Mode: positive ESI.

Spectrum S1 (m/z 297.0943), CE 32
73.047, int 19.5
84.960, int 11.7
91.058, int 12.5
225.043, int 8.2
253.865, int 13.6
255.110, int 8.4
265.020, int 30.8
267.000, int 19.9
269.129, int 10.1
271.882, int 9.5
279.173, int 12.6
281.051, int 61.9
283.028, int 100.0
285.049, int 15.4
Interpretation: No confident formula. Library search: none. The spectrum may be mixed. Observed at 11.5 min.

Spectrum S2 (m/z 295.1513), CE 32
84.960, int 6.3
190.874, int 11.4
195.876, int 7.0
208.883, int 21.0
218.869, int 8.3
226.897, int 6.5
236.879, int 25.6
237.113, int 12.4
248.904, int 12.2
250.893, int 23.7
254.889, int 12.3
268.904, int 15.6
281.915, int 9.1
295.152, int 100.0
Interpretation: Reads as inorganic or metal-containing ion. Observed at 11.5 min.

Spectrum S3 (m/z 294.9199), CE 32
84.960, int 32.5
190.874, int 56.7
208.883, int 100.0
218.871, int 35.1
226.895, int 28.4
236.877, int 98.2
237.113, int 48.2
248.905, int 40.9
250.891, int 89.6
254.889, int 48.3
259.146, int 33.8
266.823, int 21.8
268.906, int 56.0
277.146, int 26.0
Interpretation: Reads as inorganic or metal-containing ion. The spectrum may be mixed. Observed at 11.5 min.

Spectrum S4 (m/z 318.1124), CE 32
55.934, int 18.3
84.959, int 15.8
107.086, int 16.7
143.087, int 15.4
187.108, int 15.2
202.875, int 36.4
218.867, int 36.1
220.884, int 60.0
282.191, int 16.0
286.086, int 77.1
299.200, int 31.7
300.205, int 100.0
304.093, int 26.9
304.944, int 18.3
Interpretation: Mass differences fit CH4O to 286.086. By mass alone: 107.086 C8H11+. No confident formula. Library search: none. Observed at 11.5 min.

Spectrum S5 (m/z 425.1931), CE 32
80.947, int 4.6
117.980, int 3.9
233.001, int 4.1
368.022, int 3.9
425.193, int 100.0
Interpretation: Tentative composition C23H30NaO6+. A better scan would help confirm this. Observed at 11.5 min.

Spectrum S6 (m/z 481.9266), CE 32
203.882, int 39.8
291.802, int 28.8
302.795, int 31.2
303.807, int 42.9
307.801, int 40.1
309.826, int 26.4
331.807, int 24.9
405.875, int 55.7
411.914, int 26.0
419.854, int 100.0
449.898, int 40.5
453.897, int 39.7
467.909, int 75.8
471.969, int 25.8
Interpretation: Reads as inorganic or metal-containing ion. A better scan would help confirm this. Observed at 11.5 min.

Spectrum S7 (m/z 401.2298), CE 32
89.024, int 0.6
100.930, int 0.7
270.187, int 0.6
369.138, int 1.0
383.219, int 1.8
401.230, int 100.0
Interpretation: Tentative composition C22H34NaO5+. Observed at 11.5 min.
Assigned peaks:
- 89.024: C3H5O3+
- 383.219: C22H32NaO4+ (loss of H2O)
- 401.230: precursor

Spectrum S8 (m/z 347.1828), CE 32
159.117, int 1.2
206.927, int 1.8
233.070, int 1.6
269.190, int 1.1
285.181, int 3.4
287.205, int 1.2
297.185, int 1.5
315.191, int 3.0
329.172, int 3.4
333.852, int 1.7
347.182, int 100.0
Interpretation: Tentative composition C18H28NaO5+. A better scan would help confirm this. Observed at 11.5 min.

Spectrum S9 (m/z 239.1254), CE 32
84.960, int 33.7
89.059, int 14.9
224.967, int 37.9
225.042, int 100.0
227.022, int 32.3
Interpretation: Reads as siloxane background ion. The spectrum may be mixed. Observed at 11.5 min.

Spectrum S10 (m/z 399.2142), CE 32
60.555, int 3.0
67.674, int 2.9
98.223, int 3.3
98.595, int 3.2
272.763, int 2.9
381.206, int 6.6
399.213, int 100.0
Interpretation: The ion is C22H32NaO5+. A better scan would help confirm this. Observed at 11.6 min.

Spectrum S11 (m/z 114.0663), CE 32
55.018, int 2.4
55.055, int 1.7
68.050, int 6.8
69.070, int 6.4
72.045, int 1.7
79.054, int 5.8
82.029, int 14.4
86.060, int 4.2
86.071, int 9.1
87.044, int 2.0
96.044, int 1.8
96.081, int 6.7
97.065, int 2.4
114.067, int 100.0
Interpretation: The ion is C4H8N3O+. Observed at 11.6 min.

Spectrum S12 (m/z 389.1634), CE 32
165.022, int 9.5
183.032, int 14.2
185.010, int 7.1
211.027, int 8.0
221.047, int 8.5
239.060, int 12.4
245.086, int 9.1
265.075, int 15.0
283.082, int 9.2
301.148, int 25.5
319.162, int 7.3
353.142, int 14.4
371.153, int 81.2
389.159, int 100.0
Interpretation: Reads as metal adduct ion. Observed at 11.6 min.

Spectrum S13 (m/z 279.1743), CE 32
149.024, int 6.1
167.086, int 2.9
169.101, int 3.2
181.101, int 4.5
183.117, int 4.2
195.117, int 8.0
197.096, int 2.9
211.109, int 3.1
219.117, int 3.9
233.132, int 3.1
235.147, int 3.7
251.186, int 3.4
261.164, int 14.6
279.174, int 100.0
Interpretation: A weak lead: FA 20:8, C20H24O2, [M+H-H2O]+. Observed at 11.6 min.
Assigned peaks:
- 167.086: C13H11+
- 169.101: C13H13+
- 181.101: C14H13+ (loss of C6H10O)
- 183.117: C14H15+ (loss of C6H8O)
- 195.117: C15H15+ (loss of C5H8O)
- 197.096: C14H13O+ (loss of C6H10)
- 219.117: C17H15+ (loss of C3H8O)
- 233.132: C18H17+ (loss of C2H6O)
- 261.164: C20H21+ (loss of H2O)
- 279.174: precursor

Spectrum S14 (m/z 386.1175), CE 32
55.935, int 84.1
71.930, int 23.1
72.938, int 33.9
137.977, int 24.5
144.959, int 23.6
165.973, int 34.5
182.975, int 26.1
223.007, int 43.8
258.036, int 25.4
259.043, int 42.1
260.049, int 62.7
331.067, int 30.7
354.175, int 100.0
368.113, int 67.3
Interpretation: Reads as iron adduct ion (FeC17H29NO3Cl+). Observed at 11.6 min.

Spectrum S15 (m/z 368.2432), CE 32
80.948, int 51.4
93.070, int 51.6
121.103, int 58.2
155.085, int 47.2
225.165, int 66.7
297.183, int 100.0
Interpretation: Likely formula C20H30O5 ([M+NH4]+, ion C20H34NO5+). Observed at 11.6 min.

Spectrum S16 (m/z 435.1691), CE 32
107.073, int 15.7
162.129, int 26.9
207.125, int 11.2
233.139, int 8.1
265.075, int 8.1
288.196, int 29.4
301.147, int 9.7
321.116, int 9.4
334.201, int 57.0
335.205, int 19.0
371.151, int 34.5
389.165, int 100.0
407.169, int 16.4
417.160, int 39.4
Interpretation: Mass differences fit CH2O2 to 389.165. Formula candidates: C20H27N4O5S+ (score 0.08, explains 77%). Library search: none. Observed at 11.6 min.

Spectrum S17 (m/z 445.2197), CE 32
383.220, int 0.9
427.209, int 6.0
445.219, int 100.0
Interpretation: Tentative composition C23H34NaO7+. Observed at 11.6 min.
Assigned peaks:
- 383.220: C22H32NaO4+ (loss of CH2O3)
- 427.209: C23H32NaO6+ (loss of H2O)
- 445.219: precursor

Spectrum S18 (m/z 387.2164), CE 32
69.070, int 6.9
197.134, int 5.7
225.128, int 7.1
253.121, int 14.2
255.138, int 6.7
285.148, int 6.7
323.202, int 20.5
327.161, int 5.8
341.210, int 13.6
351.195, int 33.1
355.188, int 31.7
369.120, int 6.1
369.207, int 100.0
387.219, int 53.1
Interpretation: Mass differences fit H2O to 369.207, 2 H2O to 351.195, CH2O2 to 341.210, CH2O2 + H2O to 323.202. By mass alone: 69.070 C5H9+. No confident formula. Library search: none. Observed at 11.6 min.

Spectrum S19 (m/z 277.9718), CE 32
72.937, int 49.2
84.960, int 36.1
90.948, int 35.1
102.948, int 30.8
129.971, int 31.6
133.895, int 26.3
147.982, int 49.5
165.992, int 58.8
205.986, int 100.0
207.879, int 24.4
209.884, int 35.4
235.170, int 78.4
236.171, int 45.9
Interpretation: Reads as inorganic or metal-containing ion. Observed at 11.6 min.

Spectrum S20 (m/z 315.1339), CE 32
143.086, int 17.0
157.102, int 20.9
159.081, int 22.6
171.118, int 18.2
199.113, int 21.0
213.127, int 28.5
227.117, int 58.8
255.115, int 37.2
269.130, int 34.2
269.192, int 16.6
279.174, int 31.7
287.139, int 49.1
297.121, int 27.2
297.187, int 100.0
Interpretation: Tentative composition C17H19N2O4+. A better scan would help confirm this. The spectrum may be mixed. Observed at 11.6 min.

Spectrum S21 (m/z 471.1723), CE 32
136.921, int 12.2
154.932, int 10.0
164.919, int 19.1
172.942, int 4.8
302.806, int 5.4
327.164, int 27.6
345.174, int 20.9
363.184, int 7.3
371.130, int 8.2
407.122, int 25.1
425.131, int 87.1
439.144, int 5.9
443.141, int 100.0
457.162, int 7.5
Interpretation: Mass differences fit C2H4 to 443.141, C2H6O to 425.131. No confident formula. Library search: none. Observed at 11.6 min.

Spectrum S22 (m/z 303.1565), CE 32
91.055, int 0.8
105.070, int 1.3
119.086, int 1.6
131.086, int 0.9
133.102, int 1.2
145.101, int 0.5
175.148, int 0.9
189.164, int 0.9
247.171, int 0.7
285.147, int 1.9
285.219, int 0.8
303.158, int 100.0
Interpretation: Tentative composition C16H24NaO4+. Observed at 11.7 min.
Assigned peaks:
- 91.055: C7H7+
- 105.070: C8H9+
- 119.086: C9H11+
- 131.086: C10H11+
- 133.102: C10H13+
- 145.101: C11H13+
- 175.148: C13H19+
- 189.164: C14H21+
- 285.147: C16H22NaO3+ (loss of H2O)
- 303.158: precursor

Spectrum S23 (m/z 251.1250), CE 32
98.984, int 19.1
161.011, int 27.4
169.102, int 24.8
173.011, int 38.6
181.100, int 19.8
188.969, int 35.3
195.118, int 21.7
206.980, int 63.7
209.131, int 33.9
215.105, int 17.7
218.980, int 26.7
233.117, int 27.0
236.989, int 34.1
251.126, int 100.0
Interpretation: No confident formula. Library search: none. The spectrum may be mixed. Observed at 11.7 min.

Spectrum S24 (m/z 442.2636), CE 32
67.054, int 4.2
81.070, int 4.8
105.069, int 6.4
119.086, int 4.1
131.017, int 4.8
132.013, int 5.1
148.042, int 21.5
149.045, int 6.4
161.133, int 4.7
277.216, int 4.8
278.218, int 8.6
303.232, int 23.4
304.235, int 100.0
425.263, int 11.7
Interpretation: The ion is C23H40NO5S+. A better scan would help confirm this. Some main peaks are unassigned, so the spectrum may be mixed. Observed at 11.7 min.

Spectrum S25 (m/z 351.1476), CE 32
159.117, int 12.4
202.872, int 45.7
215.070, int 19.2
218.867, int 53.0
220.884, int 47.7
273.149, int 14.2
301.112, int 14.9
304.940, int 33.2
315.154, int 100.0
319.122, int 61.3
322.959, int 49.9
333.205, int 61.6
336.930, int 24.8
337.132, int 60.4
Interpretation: Mass differences fit CH4O to 319.122. By mass alone: 159.117 C12H15+. No confident formula. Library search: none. The spectrum may be mixed. Observed at 11.7 min.

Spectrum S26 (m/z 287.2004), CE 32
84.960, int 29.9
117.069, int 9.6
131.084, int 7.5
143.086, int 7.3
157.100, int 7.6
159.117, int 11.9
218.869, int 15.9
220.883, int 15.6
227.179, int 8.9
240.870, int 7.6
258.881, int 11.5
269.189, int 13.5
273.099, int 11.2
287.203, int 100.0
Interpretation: Mass differences fit H2O to 269.189, C2H4O2 to 227.179. By mass alone: 159.117 C12H15+, 143.086 C11H11+, 117.069 C9H9+. No confident formula. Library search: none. Observed at 11.7 min.

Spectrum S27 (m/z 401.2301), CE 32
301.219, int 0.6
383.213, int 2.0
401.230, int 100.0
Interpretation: Tentative composition C22H34NaO5+. A better scan would help confirm this. Observed at 11.7 min.

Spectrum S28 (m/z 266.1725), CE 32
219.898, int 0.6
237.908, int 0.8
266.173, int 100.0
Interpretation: Reads as inorganic or metal-containing ion. A better scan would help confirm this. Observed at 11.7 min.

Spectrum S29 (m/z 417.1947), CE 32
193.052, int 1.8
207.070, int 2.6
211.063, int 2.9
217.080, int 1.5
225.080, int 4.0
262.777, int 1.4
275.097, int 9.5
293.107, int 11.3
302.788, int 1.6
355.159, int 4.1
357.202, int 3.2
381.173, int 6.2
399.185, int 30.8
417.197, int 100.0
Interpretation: Mass differences fit H2O to 399.185, 2 H2O to 381.173. No confident formula. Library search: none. Observed at 11.7 min.

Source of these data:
Species: Homo sapiens
Mass spectrometer: Thermo Q Exactive HF-X Orbitrap
Study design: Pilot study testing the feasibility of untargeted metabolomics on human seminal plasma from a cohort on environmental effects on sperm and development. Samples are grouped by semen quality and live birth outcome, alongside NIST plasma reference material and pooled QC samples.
Clinical group: normal semen quality
Birth outcome: Live birth
Material: seminal plasma
This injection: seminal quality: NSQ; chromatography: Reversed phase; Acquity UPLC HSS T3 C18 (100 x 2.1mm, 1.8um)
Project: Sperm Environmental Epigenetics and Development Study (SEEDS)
